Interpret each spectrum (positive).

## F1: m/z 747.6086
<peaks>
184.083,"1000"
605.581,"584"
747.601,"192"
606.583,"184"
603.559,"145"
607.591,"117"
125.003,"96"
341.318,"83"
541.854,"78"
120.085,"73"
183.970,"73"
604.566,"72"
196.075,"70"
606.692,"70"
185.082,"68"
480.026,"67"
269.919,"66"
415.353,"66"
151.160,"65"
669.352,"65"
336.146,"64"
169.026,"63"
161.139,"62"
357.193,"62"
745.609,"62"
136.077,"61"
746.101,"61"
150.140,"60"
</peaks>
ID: Ion formula probably C42H85NO7P+. The selected precursor is its M+1 isotope peak. It comes off at 740 s.

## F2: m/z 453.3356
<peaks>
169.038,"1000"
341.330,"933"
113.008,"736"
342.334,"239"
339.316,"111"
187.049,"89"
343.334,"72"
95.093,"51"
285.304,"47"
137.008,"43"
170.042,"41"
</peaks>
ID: Ion formula probably C30H45O3+. This scan alone may not settle the call. Much of the strong signal is not assigned to this ion. It comes off at 742 s.

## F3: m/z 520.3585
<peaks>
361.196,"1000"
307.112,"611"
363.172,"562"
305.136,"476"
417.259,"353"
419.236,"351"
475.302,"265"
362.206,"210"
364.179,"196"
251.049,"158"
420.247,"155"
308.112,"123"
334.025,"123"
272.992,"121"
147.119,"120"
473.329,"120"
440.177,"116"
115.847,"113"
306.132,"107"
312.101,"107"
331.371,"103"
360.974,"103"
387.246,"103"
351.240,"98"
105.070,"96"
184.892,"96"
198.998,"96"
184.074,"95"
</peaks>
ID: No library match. No confident formula. Neutral losses: C2H7N to 475.302. Low-mass fragments fit 105.070 C8H9+. It comes off at 775 s.

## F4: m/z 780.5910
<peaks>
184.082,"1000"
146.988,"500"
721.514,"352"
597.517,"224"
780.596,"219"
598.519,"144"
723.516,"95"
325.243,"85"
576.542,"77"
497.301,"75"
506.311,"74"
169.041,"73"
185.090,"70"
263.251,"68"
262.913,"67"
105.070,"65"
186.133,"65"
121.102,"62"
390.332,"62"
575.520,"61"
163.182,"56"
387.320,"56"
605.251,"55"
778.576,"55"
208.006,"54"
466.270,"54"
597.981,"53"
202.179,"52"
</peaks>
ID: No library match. No confident formula. Neutral losses: C3H9N to 721.514. Low-mass fragments fit 105.070 C8H9+. It comes off at 804 s.

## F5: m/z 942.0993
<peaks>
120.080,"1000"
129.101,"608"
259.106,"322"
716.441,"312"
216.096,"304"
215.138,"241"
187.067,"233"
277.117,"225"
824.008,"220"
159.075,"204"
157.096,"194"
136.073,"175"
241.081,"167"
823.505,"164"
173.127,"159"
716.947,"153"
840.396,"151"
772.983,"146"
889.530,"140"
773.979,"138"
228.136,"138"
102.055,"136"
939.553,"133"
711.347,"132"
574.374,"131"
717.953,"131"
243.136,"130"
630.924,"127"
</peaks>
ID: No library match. No confident formula. Low-mass fragments fit 102.055 C4H8NO2+. It comes off at 988 s.

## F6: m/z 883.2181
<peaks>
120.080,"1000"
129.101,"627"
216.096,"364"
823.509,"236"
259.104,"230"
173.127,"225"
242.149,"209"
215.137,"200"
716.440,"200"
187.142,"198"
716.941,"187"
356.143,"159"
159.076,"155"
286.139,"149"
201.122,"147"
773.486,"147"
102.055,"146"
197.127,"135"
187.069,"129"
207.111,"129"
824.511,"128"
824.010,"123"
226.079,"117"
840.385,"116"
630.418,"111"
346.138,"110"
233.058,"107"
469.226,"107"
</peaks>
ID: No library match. No confident formula. Low-mass fragments fit 102.055 C4H8NO2+. It comes off at 996 s.

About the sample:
Species: Homo sapiens
Acquired on: maXis
Sample metadata: material: gastrointestinal mucosal biopsy or stool; method: aqueous extract, maXis
Data set: Human dataset
Keywords: Human, Gastrointestinal tract
